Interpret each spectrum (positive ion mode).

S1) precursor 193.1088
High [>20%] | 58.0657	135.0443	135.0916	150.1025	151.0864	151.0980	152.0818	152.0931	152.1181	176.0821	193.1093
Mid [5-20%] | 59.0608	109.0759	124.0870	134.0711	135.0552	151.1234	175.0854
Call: Losses from the precursor: NH3 to 176.0821, C2H2O to 151.0980, HNCO to 150.1025. Best ion formula, uncertain: C9H13N4O+. This ion alone may not settle the call. (p = 0.80). tR 444 s.

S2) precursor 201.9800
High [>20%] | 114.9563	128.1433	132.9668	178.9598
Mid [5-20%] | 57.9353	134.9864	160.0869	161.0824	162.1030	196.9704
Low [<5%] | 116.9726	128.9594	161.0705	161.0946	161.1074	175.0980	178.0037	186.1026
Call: Reads as inorganic or metal-containing ion. (p = 0.80). tR 428 s.

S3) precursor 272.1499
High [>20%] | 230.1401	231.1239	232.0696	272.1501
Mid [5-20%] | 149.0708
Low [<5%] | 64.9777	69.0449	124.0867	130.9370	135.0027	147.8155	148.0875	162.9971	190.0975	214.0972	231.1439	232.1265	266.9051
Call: Losses from the precursor: C2H2O to 230.1401. By mass alone: 124.0867 C6H10N3+. tR 439 s.

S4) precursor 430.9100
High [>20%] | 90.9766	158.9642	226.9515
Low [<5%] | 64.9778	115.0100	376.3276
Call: Reads as inorganic or metal-containing ion. (p = 0.80). tR 451 s.

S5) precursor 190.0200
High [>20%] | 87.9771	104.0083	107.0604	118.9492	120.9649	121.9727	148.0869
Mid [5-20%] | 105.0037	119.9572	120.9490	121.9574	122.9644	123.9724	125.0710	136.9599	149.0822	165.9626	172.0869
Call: Not annotated. tR 440 s.

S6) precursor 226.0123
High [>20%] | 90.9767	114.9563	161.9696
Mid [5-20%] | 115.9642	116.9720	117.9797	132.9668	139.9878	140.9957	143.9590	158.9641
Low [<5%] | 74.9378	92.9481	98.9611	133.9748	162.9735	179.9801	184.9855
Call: Reads as inorganic or metal-containing ion. (p = 0.80). tR 453 s.

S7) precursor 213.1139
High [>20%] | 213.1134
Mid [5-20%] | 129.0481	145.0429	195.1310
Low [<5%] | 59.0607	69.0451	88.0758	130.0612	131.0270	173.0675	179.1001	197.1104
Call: By mass alone: 69.0451 C3H5N2+, 59.0607 C2H7N2+. tR 446 s.

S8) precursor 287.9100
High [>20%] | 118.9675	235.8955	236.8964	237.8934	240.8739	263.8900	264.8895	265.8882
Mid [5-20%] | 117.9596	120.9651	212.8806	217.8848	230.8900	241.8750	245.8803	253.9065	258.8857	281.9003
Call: Reads as inorganic or metal-containing ion. (p = 0.80). tR 432 s.

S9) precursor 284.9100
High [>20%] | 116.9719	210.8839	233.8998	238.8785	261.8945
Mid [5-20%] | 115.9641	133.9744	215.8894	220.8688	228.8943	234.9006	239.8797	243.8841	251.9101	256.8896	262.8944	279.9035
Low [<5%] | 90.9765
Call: Reads as inorganic or metal-containing ion. (p = 0.80). tR 439 s.

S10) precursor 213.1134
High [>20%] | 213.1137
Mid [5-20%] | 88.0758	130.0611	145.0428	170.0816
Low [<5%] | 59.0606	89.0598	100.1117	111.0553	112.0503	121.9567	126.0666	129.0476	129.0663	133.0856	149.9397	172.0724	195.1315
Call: By mass alone: 100.1117 C6H14N+, 89.0598 C4H9O2+, 59.0606 C2H7N2+. tR 425 s.

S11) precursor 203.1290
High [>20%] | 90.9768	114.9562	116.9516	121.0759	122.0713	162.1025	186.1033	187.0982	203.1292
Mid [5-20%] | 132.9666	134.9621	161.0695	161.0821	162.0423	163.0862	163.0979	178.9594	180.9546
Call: Losses from the precursor: NH3 to 186.1033, C3H6 to 161.0821. Best ion formula, uncertain: C11H15N4+. (p = 0.70). tR 441 s.

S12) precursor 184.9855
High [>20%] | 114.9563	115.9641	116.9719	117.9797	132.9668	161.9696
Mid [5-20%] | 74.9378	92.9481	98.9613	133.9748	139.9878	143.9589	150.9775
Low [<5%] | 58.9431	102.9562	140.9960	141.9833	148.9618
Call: Reads as inorganic or metal-containing ion. (p = 0.80). tR 451 s.

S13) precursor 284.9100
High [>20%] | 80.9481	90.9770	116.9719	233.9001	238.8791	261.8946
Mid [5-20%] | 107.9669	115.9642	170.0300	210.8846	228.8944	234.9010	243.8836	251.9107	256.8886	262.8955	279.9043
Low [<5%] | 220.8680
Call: Reads as inorganic or metal-containing ion. (p = 0.80). tR 449 s.

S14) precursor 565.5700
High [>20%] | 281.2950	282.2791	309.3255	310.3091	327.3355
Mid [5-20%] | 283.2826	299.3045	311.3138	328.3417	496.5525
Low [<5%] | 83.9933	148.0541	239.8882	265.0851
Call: [M+H]+ of C36H72N2O2; probably N-[2-(hexadecanoylamino)ethyl]octadecanamide, CCCCCCCCCCCCCCCCCC(=O)NCCNC(=O)CCCCCCCCCCCCCCC or a near isomer. (p = 0.73). tR 430 s.
Ranked candidates for C36H72N2O2 [M+H]+: 73% N-[2-(hexadecanoylamino)ethyl]octadecanamide, CCCCCCCCCCCCCCCCCC(=O)NCCNC(=O)CCCCCCCCCCCCCCC | 27% other

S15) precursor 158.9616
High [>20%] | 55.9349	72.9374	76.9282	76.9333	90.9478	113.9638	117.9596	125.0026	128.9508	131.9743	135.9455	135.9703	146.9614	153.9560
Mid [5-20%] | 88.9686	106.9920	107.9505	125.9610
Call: Reads as inorganic or metal-containing ion. (p = 0.80). tR 466 s.

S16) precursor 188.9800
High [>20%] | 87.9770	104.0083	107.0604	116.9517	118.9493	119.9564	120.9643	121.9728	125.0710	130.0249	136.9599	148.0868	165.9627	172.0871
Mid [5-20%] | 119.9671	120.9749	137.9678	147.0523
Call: Reads as inorganic or metal-containing ion. This scan alone may not settle the call. (p = 0.78). tR 430 s.

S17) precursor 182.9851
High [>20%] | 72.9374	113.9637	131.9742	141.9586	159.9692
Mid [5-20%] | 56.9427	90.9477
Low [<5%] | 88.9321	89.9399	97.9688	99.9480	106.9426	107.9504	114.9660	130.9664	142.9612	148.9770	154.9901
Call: Reads as inorganic or metal-containing ion. (p = 0.80). tR 467 s.

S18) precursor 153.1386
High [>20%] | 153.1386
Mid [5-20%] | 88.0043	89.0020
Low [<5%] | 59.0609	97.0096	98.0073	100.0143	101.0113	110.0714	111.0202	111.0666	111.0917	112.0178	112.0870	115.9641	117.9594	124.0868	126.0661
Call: Losses from the precursor: C3H6 to 111.0917. Best ion formula, uncertain: C9H17N2+. This spectrum alone may not be enough to confirm it. tR 445 s.

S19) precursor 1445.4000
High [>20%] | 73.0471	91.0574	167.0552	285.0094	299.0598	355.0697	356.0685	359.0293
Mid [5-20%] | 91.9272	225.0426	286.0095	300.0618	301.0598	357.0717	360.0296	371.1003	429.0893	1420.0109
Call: Reads as siloxane background ion. (p = 0.95). tR 440 s.

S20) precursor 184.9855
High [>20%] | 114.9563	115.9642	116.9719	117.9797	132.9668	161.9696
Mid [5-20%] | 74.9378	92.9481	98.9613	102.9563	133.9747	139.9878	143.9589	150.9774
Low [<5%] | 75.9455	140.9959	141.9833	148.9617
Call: Reads as inorganic or metal-containing ion. (p = 0.80). tR 430 s.

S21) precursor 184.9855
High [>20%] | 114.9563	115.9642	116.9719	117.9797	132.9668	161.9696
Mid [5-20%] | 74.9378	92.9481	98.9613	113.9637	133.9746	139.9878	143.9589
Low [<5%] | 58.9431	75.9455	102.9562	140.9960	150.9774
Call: Reads as inorganic or metal-containing ion. (p = 0.80). tR 464 s.

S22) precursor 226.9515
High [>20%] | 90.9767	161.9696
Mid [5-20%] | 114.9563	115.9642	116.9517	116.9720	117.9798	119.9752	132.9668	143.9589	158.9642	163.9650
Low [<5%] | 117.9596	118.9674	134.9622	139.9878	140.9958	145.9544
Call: Reads as inorganic or metal-containing ion. (p = 0.80). tR 454 s.

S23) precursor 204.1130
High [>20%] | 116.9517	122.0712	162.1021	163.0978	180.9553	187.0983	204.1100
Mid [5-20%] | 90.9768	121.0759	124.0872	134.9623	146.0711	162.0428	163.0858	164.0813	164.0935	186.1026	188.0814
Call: Losses from the precursor: H2O to 186.1026, C2H2O to 162.1021. By mass alone: 162.1021 C9H12N3+, 121.0759 C7H9N2+. tR 433 s.

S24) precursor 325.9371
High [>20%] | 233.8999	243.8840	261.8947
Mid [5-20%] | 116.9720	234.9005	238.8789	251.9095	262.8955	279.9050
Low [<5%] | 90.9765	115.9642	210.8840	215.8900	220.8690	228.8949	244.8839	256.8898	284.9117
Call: Reads as inorganic or metal-containing ion. (p = 0.80). tR 428 s.

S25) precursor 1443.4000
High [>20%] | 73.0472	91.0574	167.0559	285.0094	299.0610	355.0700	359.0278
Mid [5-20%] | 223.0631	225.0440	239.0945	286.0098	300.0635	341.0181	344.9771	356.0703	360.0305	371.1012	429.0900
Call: Reads as siloxane background ion. (p = 0.95). tR 431 s.

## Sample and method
Source: Mus musculus
Mass spectrometer: Q Exactive
Preparation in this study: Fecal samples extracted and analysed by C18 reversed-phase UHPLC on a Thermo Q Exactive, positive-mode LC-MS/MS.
Run details: strain: C57BL/6N; medium: high-fat diet; time: day 4 of sleep disruption; material: feces; treatment: sleep disruption; latitude and longitude as deposited: 42.06 N, 87.67 W; method: C18 RP UHPLC, Q Exactive, positive mode
Dataset: ONR MouseStudy
